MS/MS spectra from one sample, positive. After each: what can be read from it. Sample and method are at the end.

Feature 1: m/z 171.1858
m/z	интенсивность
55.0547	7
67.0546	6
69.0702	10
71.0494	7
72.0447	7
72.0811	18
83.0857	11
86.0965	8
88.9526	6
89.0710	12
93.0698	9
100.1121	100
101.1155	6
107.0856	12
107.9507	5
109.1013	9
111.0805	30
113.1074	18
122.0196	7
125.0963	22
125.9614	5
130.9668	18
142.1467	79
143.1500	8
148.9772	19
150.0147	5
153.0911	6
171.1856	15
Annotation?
C10H23N2+; most likely C10H22N2 as [M+H]+. No structure assigned. (p = 0.84). tR 146 s.
Assigned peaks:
m/z 55.0547 C4H7+
m/z 67.0546 C5H7+
m/z 69.0702 C5H9+
m/z 72.0811 C4H10N+
m/z 83.0857 C6H11+
m/z 86.0965 C5H12N+
m/z 93.0698 C7H9+
m/z 100.1121 C6H14N+
m/z 113.1074 C6H13N2+
m/z 171.1856 precursor

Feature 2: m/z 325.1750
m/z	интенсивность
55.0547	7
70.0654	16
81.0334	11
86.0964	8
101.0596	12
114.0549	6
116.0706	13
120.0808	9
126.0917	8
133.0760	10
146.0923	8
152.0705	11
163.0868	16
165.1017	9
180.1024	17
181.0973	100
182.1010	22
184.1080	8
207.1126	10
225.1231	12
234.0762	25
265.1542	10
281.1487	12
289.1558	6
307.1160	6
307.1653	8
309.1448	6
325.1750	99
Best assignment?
Ion formula probably C16H25N2O5+. This scan alone may not settle the call. (p = 0.61). tR 151 s.
Assigned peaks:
m/z 55.0547 C4H7+
m/z 70.0654 C4H8N+
m/z 81.0334 C5H5O+
m/z 86.0964 C5H12N+
m/z 101.0596 C5H9O2+
m/z 114.0549 C5H8NO2+
m/z 116.0706 C5H10NO2+
m/z 120.0808 C8H10N+
m/z 126.0917 C7H12NO+
m/z 133.0760 C8H9N2+
m/z 152.0705 C8H10NO2+
m/z 163.0868 C9H11N2O+
m/z 165.1017 C9H13N2O+
m/z 180.1024 C10H14NO2+
m/z 181.0973 C9H13N2O2+
m/z 207.1126 C11H15N2O2+
m/z 225.1231 C11H17N2O3+
m/z 265.1542 C14H21N2O3+
m/z 289.1558 C16H21N2O3+
m/z 307.1653 C16H23N2O4+
m/z 309.1448 C15H21N2O5+
m/z 325.1750 precursor

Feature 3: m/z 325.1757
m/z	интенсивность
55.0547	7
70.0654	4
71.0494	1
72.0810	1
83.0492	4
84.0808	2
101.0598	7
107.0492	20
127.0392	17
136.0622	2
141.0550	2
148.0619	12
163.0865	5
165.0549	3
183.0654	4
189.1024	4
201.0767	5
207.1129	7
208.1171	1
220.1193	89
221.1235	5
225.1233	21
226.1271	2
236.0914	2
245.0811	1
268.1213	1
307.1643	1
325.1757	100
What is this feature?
Ion formula probably C16H25N2O5+. This scan alone may not settle the call. tR 116 s.

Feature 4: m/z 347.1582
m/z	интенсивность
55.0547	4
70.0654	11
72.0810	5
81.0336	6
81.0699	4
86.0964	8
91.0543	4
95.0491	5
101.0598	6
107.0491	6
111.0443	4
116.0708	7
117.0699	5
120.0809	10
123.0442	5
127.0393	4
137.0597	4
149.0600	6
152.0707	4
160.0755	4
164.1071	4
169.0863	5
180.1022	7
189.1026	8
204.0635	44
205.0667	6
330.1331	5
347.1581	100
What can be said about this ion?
Ion formula probably C16H24N2NaO5+. This ion alone may not settle the call. (p = 0.76). tR 160 s.
Assigned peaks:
m/z 55.0547 C4H7+
m/z 70.0654 C4H8N+
m/z 72.0810 C4H10N+
m/z 81.0336 C5H5O+
m/z 81.0699 C6H9+
m/z 86.0964 C5H12N+
m/z 91.0543 C7H7+
m/z 95.0491 C6H7O+
m/z 101.0598 C5H9O2+
m/z 107.0491 C7H7O+
m/z 111.0443 C6H7O2+
m/z 116.0708 C5H10NO2+
m/z 117.0699 C9H9+
m/z 120.0809 C8H10N+
m/z 123.0442 C7H7O2+
m/z 127.0393 C6H7O3+
m/z 137.0597 C8H9O2+
m/z 149.0600 C9H9O2+
m/z 152.0707 C8H10NO2+
m/z 160.0755 C10H10NO+
m/z 164.1071 C10H14NO+
m/z 169.0863 C9H13O3+
m/z 180.1022 C10H14NO2+
m/z 189.1026 C11H13N2O+
m/z 204.0635 C9H11NNaO3+
m/z 347.1581 precursor

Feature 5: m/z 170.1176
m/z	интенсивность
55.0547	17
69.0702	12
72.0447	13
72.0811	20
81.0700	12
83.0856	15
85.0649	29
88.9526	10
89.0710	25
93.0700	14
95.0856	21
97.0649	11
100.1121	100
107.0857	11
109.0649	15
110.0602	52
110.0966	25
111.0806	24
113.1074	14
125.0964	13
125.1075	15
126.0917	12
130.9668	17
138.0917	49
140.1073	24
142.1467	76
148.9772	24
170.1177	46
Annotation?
C9H16NO2+; most likely C9H15NO2 as [M+H]+. No structure assigned. (p = 0.81). tR 132 s.
Assigned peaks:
m/z 55.0547 C4H7+
m/z 69.0702 C5H9+
m/z 72.0447 C3H6NO+
m/z 72.0811 C4H10N+
m/z 81.0700 C6H9+
m/z 83.0856 C6H11+
m/z 85.0649 C5H9O+
m/z 93.0700 C7H9+
m/z 95.0856 C7H11+
m/z 97.0649 C6H9O+
m/z 100.1121 C6H14N+
m/z 107.0857 C8H11+
m/z 109.0649 C7H9O+
m/z 110.0602 C6H8NO+
m/z 110.0966 C7H12N+
m/z 111.0806 C7H11O+
m/z 125.0964 C8H13O+
m/z 126.0917 C7H12NO+
m/z 138.0917 C8H12NO+
m/z 140.1073 C8H14NO+
m/z 170.1177 precursor

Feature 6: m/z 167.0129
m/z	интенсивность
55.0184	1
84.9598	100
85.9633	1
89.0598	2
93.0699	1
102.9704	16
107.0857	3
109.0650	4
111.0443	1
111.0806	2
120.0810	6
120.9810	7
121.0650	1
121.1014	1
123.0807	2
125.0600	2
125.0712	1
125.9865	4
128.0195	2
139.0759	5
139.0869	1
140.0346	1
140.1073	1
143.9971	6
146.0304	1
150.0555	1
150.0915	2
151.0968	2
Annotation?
Reads as inorganic or metal-containing ion. (p = 0.80). tR 126 s.

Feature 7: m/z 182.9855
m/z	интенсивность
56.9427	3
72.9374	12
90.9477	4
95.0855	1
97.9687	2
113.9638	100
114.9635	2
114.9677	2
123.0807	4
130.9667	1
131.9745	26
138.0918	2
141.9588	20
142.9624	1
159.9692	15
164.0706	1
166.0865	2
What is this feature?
Reads as inorganic or metal-containing ion. (p = 0.80). tR 131 s.

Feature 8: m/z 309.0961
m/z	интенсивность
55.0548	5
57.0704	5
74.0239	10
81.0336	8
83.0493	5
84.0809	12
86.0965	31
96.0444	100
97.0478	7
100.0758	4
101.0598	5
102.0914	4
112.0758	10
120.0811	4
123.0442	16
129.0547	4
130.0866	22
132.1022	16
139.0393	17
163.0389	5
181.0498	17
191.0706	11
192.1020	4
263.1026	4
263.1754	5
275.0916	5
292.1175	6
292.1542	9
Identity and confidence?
Fragments with one fitting formula: 139.0393 C7H7O3+, 132.1022 C6H14NO2+, 130.0866 C6H12NO2+, 123.0442 C7H7O2+, 112.0758 C6H10NO+, 96.0444 C5H6NO+, 86.0965 C5H12N+, 84.0809 C5H10N+, 83.0493 C5H7O+, 81.0336 C5H5O+, 74.0239 C2H4NO2+, 57.0704 C4H9+. Commonly read as 86.0965 (leucine or isoleucine immonium), though other structures fit. Formula: undetermined. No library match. tR 151 s.

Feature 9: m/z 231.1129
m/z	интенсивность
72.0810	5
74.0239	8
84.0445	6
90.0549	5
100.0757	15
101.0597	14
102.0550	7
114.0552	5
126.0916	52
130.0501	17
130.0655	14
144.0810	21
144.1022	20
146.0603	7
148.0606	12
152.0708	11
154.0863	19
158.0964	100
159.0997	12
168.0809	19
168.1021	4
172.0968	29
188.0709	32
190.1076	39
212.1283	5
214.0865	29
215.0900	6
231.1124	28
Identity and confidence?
Likely Tetrahydroharman-3-carboxylic acid, CC1NC(C(=O)O)Cc2c1[nH]c1ccccc21 (C13H14N2O2, [M+H]+). Class: Harmala alkaloids. (p = 0.76). tR 124 s.
Chance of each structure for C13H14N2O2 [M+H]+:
Tetrahydroharman-3-carboxylic acid, CC1NC(C(=O)O)Cc2c1[nH]c1ccccc21, p=76%
none of these, p=24%
Assigned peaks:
m/z 72.0810 C4H10N+
m/z 74.0239 C2H4NO2+
m/z 84.0445 C4H6NO+
m/z 90.0549 C3H8NO2+
m/z 100.0757 C5H10NO+
m/z 101.0597 C5H9O2+
m/z 102.0550 C4H8NO2+
m/z 114.0552 C5H8NO2+
m/z 126.0916 C7H12NO+
m/z 130.0655 C9H8N+ indolylmethyl (quinolinium)
m/z 144.0810 C10H10N+
m/z 146.0603 C9H8NO+
m/z 152.0708 C8H10NO2+
m/z 154.0863 C8H12NO2+
m/z 158.0964 C11H12N+
m/z 168.0809 C12H10N+
m/z 188.0709 C11H10NO2+
m/z 214.0865 C13H12NO2+
m/z 231.1124 precursor

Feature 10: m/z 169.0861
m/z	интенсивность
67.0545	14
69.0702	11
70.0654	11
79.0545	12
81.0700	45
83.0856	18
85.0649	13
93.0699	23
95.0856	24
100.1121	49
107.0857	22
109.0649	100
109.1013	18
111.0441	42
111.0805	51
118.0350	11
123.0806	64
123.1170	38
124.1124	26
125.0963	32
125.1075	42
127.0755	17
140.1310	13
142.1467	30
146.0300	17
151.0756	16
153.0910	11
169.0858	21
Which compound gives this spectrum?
Mass differences fit CO2 to 125.0963, CH2O2 to 123.0806, C2H4O2 to 109.0649, C2H2O3 to 95.0856. Fragments with one fitting formula: 151.0756 C9H11O2+, 127.0755 C7H11O2+, 125.0963 C8H13O+, 123.0806 C8H11O+, 111.0805 C7H11O+, 111.0441 C6H7O2+, 109.1013 C8H13+, 109.0649 C7H9O+, 107.0857 C8H11+, 95.0856 C7H11+, 93.0699 C7H9+, 85.0649 C5H9O+, 83.0856 C6H11+, 81.0700 C6H9+, 79.0545 C6H7+, 69.0702 C5H9+, 67.0545 C5H7+. Formula: undetermined. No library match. tR 143 s.

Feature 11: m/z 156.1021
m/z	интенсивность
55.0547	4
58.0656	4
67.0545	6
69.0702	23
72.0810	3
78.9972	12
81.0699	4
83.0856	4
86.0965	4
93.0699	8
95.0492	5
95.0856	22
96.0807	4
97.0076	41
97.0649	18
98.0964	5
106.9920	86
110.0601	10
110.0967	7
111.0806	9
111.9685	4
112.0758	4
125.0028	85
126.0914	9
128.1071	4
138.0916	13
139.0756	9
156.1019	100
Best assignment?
C8H14NO2+; most likely C8H13NO2 as [M+H]+. No structure assigned. Some main peaks are unassigned, so the spectrum may be mixed. tR 150 s.

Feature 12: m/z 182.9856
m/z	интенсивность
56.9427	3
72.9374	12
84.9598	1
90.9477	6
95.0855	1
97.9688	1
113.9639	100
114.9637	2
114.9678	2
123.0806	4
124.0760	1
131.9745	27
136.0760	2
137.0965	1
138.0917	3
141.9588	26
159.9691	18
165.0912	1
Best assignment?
Reads as inorganic or metal-containing ion. (p = 0.80). tR 152 s.

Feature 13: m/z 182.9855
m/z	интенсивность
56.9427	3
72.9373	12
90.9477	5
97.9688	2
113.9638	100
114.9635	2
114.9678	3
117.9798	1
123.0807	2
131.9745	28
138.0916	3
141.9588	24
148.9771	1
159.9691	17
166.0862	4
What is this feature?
Reads as inorganic or metal-containing ion. (p = 0.80). tR 118 s.

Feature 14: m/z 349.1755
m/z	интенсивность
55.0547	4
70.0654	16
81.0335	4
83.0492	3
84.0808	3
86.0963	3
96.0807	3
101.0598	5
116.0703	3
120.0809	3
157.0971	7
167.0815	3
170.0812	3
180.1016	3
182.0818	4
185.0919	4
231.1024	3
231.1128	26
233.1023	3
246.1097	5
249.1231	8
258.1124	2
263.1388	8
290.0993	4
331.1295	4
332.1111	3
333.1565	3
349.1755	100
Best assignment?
C18H25N2O5+; most likely C18H24N2O5 as [M+H]+. No structure assigned. (p = 0.73). tR 132 s.
Assigned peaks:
m/z 55.0547 C4H7+
m/z 70.0654 C4H8N+
m/z 81.0335 C5H5O+
m/z 83.0492 C5H7O+
m/z 84.0808 C5H10N+
m/z 86.0963 C5H12N+
m/z 96.0807 C6H10N+
m/z 101.0598 C5H9O2+
m/z 116.0703 C5H10NO2+
m/z 120.0809 C8H10N+
m/z 157.0971 C7H13N2O2+
m/z 167.0815 C8H11N2O2+
m/z 170.0812 C8H12NO3+
m/z 180.1016 C10H14NO2+
m/z 182.0818 C9H12NO3+
m/z 185.0919 C8H13N2O3+
m/z 231.1024 C14H15O3+
m/z 231.1128 C13H15N2O2+
m/z 249.1231 C13H17N2O3+
m/z 258.1124 C15H16NO3+
m/z 263.1388 C14H19N2O3+
m/z 333.1565 C18H23NO5+•
m/z 349.1755 precursor

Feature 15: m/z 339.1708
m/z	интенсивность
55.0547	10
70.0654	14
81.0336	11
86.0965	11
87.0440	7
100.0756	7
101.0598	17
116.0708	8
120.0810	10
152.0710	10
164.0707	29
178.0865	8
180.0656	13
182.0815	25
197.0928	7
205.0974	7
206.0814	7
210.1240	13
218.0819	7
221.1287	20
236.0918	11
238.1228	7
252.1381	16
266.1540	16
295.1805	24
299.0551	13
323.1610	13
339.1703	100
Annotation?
Mass differences fit CO2 to 295.1805. Fragments with one fitting formula: 152.0710 C8H10NO2+, 120.0810 C8H10N+, 116.0708 C5H10NO2+, 101.0598 C5H9O2+, 100.0756 C5H10NO+, 87.0440 C4H7O2+, 86.0965 C5H12N+, 81.0336 C5H5O+, 70.0654 C4H8N+, 55.0547 C4H7+. Commonly read as 120.0810 (phenylalanine immonium), 86.0965 (leucine or isoleucine immonium), 70.0654 (proline immonium), though other structures fit. Ranked ion formulas (unconfirmed): C20H23N2O3+ 0.21. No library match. tR 136 s.

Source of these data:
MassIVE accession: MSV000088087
